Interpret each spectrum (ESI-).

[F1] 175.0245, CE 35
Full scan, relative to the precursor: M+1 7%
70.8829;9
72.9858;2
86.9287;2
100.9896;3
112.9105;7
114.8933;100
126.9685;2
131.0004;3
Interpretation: Reads as inorganic or metal-containing ion. A better scan would help confirm this. RT 17.2 min.

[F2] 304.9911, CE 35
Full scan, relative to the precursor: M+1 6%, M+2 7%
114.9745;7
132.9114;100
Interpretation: Reads as inorganic or metal-containing ion. A better scan would help confirm this. RT 16.7 min.

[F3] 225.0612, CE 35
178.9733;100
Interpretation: The ion is C7H13O8-. A better scan would help confirm this. Some main peaks are unassigned, so the spectrum may be mixed. RT 16.8 min.

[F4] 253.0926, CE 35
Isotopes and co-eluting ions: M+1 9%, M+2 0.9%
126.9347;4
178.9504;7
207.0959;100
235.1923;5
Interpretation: Tentative composition C9H17O8-. A better scan would help confirm this. Some main peaks are unassigned, so the spectrum may be mixed. RT 16.6 min.

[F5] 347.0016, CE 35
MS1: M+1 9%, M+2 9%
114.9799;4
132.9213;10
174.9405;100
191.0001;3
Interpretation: Reads as inorganic or metal-containing ion. RT 17.6 min.

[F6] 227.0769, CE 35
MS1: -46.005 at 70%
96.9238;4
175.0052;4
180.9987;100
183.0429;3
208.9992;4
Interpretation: The ion is C7H15O8-. This ion alone may not settle the call. Some main peaks are unassigned, so the spectrum may be mixed. RT 17.8 min.

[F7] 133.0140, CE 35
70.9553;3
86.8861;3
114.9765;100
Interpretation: Tentative composition C4H5O5-. Some main peaks are unassigned, so the spectrum may be mixed. RT 16.6 min.

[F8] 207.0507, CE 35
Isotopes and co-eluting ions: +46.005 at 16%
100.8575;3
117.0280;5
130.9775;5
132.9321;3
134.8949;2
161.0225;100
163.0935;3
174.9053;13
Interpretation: Tentative composition C7H11O7-. This ion alone may not settle the call. Some main peaks are unassigned, so the spectrum may be mixed. RT 17.3 min.

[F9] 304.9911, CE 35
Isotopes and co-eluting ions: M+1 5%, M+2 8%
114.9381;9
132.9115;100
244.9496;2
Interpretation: Reads as inorganic or metal-containing ion. A better scan would help confirm this. RT 16.8 min.

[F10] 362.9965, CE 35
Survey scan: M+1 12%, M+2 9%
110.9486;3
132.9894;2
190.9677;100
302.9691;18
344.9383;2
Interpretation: Reads as inorganic or metal-containing ion. RT 16.6 min.

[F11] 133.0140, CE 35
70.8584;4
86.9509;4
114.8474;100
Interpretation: Tentative composition C4H5O5-. A better scan would help confirm this. Some main peaks are unassigned, so the spectrum may be mixed. RT 16.0 min.

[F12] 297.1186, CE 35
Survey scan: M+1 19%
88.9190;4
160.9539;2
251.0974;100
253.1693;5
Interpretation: Tentative composition C11H21O9-. A better scan would help confirm this. Some main peaks are unassigned, so the spectrum may be mixed. RT 17.2 min.

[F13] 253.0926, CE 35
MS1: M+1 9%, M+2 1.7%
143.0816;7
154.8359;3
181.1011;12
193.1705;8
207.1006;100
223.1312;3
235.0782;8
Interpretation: Tentative composition C9H17O8-. Some main peaks are unassigned, so the spectrum may be mixed. RT 17.1 min.

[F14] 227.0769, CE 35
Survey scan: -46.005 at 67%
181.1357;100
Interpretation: Tentative composition C7H15O8-. This ion alone may not settle the call. Some main peaks are unassigned, so the spectrum may be mixed. RT 17.1 min.

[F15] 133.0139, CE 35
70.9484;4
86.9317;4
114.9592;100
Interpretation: Tentative composition C4H5O5-. Some main peaks are unassigned, so the spectrum may be mixed. RT 16.1 min.

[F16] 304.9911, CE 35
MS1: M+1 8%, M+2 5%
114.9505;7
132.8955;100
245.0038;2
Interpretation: Reads as inorganic or metal-containing ion. A better scan would help confirm this. RT 16.7 min.

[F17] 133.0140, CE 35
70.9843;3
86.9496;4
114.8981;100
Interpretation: Tentative composition C4H5O5-. A better scan would help confirm this. Some main peaks are unassigned, so the spectrum may be mixed. RT 16.6 min.

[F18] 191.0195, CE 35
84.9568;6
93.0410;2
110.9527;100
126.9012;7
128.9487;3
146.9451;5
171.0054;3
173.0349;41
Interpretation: Tentative composition C6H7O7-. Some main peaks are unassigned, so the spectrum may be mixed. RT 17.3 min.

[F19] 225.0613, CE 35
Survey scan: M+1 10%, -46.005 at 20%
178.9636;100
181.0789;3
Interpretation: The ion is C7H13O8-. A better scan would help confirm this. Some main peaks are unassigned, so the spectrum may be mixed. RT 17.5 min.

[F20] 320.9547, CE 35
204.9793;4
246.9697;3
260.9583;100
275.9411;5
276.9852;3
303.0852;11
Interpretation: Reads as inorganic or metal-containing ion. RT 16.2 min.

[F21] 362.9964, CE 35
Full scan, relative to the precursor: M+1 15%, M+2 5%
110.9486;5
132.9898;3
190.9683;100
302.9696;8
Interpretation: Reads as inorganic or metal-containing ion. RT 16.0 min.

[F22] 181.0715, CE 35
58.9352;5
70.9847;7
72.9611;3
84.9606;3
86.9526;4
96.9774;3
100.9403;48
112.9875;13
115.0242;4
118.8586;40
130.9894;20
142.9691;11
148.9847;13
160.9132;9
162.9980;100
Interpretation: The ion is C6H13O6-. A better scan would help confirm this. Some main peaks are unassigned, so the spectrum may be mixed. The spectrum may be mixed. RT 17.4 min.

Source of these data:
Listed for the study as a whole: Petroselinum crispum, blank sample
Mass spectrometer: LTQ-FT (Thermo Fisher Scientific)
Run details: treatment: cultivation shelf grown, 34S labeled; tissue: shoot; organism: Petroselinum crispum; cultivar: Paramount
Data set: LC-MS analysis of parsley
Accession: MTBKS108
